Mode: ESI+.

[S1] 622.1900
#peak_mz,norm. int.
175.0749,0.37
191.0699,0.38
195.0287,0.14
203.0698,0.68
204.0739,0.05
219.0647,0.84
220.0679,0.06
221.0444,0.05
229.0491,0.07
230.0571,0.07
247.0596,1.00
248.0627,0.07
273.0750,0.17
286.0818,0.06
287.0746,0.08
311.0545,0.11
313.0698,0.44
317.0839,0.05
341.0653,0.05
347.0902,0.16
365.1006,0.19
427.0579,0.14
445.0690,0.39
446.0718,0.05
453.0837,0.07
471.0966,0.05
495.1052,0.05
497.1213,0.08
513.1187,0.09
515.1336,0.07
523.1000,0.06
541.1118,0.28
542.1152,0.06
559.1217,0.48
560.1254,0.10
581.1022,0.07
Ion formula probably C32H32NO12+. RT 4.4 min.
Peaks:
175.0749: C11H11O2+
191.0699: C11H11O3+
195.0287: C9H7O5+
203.0698: C12H11O3+
219.0647: C12H11O4+
221.0444: C11H9O5+
229.0491: C13H9O4+
247.0596: C13H11O5+
273.0750: C15H13O5+
287.0746: C12H15O8+
311.0545: C17H11O6+
313.0698: C17H13O6+
341.0653: C18H13O7+
347.0902: C21H15O5+
365.1006: C21H17O6+
495.1052: C29H19O8+
497.1213: C29H21O8+
515.1336: C29H23O9+
523.1000: C30H19O9+
541.1118: C30H21O10+
559.1217: C30H23O11+

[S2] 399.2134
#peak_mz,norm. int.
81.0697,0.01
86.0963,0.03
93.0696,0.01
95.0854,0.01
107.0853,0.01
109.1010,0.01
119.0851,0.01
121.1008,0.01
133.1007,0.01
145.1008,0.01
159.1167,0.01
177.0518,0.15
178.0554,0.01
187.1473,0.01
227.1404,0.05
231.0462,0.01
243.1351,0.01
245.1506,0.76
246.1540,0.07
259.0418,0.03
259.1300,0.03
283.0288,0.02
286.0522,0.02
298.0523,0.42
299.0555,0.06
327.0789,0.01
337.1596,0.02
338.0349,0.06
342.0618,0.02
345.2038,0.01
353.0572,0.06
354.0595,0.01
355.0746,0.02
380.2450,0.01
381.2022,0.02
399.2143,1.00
Ion formula probably C22H32NaO5+. Another ion of the same compound would help confirm this. RT 4.4 min.
Peaks:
177.0518: C8H10NaO3+
227.1404: C14H20NaO+
245.1506: C14H22NaO2+
399.2143: C22H32NaO5+ (precursor)

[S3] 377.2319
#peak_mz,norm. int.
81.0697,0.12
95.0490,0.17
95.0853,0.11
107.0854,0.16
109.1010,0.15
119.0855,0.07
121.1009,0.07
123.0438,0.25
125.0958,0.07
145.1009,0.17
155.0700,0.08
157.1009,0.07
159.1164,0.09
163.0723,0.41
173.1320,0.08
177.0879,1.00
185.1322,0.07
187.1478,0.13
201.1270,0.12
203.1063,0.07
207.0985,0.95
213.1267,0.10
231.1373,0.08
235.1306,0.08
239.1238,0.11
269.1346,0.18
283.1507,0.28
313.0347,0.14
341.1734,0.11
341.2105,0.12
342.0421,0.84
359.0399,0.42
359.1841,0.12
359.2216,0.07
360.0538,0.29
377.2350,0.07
Ion formula C22H33O5+; adduct and structure open. This scan alone may not settle the call. Some main peaks are unassigned, so the spectrum may be mixed. RT 4.4 min.

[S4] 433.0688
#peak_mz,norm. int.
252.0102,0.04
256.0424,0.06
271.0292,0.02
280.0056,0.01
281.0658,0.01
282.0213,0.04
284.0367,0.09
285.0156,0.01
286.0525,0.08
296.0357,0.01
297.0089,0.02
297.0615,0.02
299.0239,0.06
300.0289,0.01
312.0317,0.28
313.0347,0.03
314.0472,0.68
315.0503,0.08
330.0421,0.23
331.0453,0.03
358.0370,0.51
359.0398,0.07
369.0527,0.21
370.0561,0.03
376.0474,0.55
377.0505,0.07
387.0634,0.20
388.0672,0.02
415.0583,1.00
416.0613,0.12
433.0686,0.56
Reads as iron adduct ion (FeC18H21N2O7+). RT 4.5 min.

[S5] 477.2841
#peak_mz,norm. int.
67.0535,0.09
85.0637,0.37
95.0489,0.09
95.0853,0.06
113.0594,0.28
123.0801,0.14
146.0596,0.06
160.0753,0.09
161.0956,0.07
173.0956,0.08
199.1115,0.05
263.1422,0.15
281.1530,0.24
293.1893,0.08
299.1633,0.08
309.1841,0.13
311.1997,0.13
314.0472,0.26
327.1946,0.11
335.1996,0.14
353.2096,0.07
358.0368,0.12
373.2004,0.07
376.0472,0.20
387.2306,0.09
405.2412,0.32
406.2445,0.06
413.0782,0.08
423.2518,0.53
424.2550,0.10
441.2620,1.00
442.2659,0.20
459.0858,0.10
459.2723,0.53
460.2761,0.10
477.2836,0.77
C27H41O7+; most likely C27H40O7 as [M+H]+. No structure assigned. This scan alone may not settle the call. RT 4.5 min.
Peaks:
67.0535: C5H7+
85.0637: C5H9O+
95.0489: C6H7O+
95.0853: C7H11+
113.0594: C6H9O2+
123.0801: C8H11O+
161.0956: C11H13O+
173.0956: C12H13O+
199.1115: C14H15O+
299.1633: C19H23O3+
311.1997: C21H27O2+
327.1946: C21H27O3+
373.2004: C22H29O5+
387.2306: C27H31O2+
405.2412: C27H33O3+
423.2518: C27H35O4+
441.2620: C27H37O5+
459.2723: C27H39O6+
477.2836: C27H41O7+ (precursor)

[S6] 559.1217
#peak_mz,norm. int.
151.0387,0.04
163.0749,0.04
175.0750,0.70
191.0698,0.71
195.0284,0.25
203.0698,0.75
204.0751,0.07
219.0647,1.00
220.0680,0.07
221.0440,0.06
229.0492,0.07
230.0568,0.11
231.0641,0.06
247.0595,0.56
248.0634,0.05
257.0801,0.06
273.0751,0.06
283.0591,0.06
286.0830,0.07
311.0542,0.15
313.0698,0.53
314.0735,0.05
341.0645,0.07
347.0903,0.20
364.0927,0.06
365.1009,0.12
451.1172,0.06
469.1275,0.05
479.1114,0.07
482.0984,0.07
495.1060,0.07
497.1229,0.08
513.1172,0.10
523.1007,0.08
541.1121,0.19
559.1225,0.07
C30H23O11+; most likely C30H22O11 as [M+H]+. No structure assigned. RT 4.5 min.
Peaks:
151.0387: C8H7O3+
163.0749: C10H11O2+
175.0750: C11H11O2+
191.0698: C11H11O3+
195.0284: C9H7O5+
203.0698: C12H11O3+
219.0647: C12H11O4+
221.0440: C11H9O5+
229.0492: C13H9O4+
230.0568: C13H10O4+•
231.0641: C13H11O4+
247.0595: C13H11O5+
257.0801: C15H13O4+
273.0751: C15H13O5+
283.0591: C16H11O5+
311.0542: C17H11O6+
313.0698: C17H13O6+
341.0645: C18H13O7+
347.0903: C21H15O5+
365.1009: C21H17O6+
451.1172: C28H19O6+
469.1275: C28H21O7+
479.1114: C29H19O7+
495.1060: C29H19O8+
497.1229: C29H21O8+
513.1172: C29H21O9+
523.1007: C30H19O9+
541.1121: C30H21O10+
559.1225: C30H23O11+ (precursor)

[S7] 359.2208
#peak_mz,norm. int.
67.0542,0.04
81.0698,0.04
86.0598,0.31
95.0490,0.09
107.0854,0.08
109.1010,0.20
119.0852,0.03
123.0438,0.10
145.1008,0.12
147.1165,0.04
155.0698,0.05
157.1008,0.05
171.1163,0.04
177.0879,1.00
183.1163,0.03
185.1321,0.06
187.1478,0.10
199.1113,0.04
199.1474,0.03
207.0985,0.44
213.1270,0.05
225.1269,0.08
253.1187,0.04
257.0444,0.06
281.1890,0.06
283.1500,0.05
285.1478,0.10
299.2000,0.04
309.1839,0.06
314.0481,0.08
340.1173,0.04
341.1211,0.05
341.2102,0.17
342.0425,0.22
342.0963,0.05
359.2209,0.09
C22H31O4+; most likely C22H30O4 as [M+H]+. No structure assigned. Some main peaks are unassigned, so the spectrum may be mixed. RT 4.5 min.

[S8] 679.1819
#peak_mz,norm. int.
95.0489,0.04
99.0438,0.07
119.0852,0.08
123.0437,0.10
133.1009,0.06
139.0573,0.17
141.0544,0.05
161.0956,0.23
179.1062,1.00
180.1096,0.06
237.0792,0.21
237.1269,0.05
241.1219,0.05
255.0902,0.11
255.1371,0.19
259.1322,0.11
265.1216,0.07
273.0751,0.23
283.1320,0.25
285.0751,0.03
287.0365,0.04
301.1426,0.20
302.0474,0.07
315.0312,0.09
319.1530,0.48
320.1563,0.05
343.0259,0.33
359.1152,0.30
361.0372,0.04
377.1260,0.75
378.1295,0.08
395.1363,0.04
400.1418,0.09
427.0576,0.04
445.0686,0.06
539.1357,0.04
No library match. No formula scored well. Small ions: 133.1009 C10H13+, 123.0437 C7H7O2+, 119.0852 C9H11+, 99.0438 C5H7O2+. RT 4.5 min.

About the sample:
Species: Alternaria
Instrument: Q Exactive
Study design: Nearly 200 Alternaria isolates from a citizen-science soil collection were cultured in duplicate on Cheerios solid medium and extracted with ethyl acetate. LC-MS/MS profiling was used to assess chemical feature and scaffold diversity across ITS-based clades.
Material: fungal culture extract
Method: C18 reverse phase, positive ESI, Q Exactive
Extract: ethyl acetate
Time: 3 weeks
Data set: Chemical and Genetic Fungal Diversity
Keywords: LCMS, ALTERNARIA
